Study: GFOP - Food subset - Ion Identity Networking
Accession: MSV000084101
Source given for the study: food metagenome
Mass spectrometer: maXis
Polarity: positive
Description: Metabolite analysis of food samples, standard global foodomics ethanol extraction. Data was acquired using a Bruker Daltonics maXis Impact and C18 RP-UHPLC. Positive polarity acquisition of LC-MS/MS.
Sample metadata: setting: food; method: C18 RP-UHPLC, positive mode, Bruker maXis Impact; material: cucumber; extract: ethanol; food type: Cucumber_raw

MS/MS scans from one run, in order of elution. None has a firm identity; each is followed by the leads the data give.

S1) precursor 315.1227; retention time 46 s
• (95.0492 | 55) (C6H7O+)
• (105.0347 | 268)
• (149.0601 | 1000) (C9H9O2+ (C9H10O3 lost))
• (150.0622 | 112)
What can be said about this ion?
[M+H]+ of C18H18O5; probably Diethylene glycol dibenzoate, O=C(OCCOCCOC(=O)c1ccccc1)c1ccccc1 or a near isomer. Estimated probability 0.89.
Chance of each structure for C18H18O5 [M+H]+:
- Diethylene glycol dibenzoate, O=C(OCCOCCOC(=O)c1ccccc1)c1ccccc1: 42%
- none of these: 58%

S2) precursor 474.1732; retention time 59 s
• (132.0425 | 56)
• (188.0705 | 75) (C11H10NO2+)
• (215.1368 | 70)
• (229.1226 | 29)
• (259.1188 | 79) (C13H15N4O2+)
• (284.1126 | 89) (C13H18NO6+ (C7H6N6O lost))
• (302.1209 | 106) (C9H16N7O5+ (C11H8O2 lost))
• (327.1208 | 299) (C15H15N6O3+ (C5H9NO4 lost))
• (328.1235 | 67)
• (345.1321 | 1000)
• (346.0887 | 28)
• (346.1337 | 184)
• (347.1423 | 28)
What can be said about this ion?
Ion formula probably C20H24N7O7+. Estimated probability 0.53.
Chance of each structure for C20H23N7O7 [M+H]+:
- Folinic acid, Nc1nc(=O)c2c([nH]1)NCC(CNc1ccc(C(=O)NC(CCC(=O)O)C(=O)O)cc1)N2C=O: 30%
- 10-Formyltetrahydrofolate, Nc1nc2c(c(=O)[nH]1)NC(CN(C=O)c1ccc(C(=O)NC(CCC(=O)O)C(=O)O)cc1)CN2: 7%
- none of these: 63%

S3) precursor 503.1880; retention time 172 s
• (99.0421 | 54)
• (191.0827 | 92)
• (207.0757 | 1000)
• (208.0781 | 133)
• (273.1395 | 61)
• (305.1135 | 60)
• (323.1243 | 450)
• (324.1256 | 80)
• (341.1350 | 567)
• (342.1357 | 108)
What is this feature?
Precursor loses C6H10O5 to 341.1350, C6H12O6 to 323.1243. No formula scored well. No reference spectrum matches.

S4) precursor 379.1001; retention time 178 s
• (217.0480 | 102) (C10H10NaO4+ (C6H10O5 lost))
• (243.0559 | 62)
• (269.0268 | 52) (C9H10NaO8+ (C7H10O lost))
• (379.0999 | 1000) (C16H20NaO9+ (precursor))
Which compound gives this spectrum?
Ion formula probably C16H20NaO9+. Estimated probability 0.82.

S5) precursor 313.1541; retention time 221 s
• (84.0810 | 33)
• (103.0534 | 126) (C8H7+)
• (104.0577 | 33)
• (105.0347 | 88)
• (120.0809 | 1000) (C8H10N+ (C10H11NO3 lost))
• (121.0835 | 69)
• (149.0287 | 42)
• (149.0599 | 387) (C9H9O2+ (C9H12N2O lost))
What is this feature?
[M+H]+ of C18H20N2O3; a weak lead is Phe-Phe, NC(Cc1ccccc1)C(=O)NC(Cc1ccccc1)C(=O)O or something close to it. Estimated probability 0.64.
Chance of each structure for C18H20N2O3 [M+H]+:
- Phe-Phe, NC(Cc1ccccc1)C(=O)NC(Cc1ccccc1)C(=O)O: 64%
- NC(Cc1ccccc1)C(=O)NCCOC(=O)c1ccccc1 (in silico): 4%
- none of these: 32%

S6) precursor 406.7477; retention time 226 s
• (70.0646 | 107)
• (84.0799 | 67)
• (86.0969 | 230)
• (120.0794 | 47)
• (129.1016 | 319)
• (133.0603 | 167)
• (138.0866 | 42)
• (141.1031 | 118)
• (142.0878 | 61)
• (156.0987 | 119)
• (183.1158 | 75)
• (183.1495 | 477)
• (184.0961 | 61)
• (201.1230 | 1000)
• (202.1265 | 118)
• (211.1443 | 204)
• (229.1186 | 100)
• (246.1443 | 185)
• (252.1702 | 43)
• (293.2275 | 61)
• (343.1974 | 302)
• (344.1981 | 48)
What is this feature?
Low-mass fragments fit 86.0969 C5H12N+, 70.0646 C4H8N+. Possible markers: 86.0969 (leucine or isoleucine immonium). No formula scored well. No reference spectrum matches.

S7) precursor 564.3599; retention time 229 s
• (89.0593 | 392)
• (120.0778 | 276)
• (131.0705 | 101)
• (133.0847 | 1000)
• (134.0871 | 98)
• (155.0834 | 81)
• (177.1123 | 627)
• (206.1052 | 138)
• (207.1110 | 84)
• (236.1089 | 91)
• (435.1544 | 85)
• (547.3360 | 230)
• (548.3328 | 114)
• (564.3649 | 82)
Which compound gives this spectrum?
Composition C24H54NO13+; not identified further. This scan alone may not settle the call.

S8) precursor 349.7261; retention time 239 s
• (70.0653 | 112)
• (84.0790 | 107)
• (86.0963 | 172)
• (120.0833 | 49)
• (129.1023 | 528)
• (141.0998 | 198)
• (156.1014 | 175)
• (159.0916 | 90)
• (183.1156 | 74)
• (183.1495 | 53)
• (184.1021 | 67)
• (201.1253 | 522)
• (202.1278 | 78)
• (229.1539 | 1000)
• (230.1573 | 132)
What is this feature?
Low-mass fragments fit 129.1023 C6H13N2O+, 86.0963 C5H12N+, 70.0653 C4H8N+. Possible markers: 86.0963 (leucine or isoleucine immonium). No formula scored well. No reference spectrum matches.
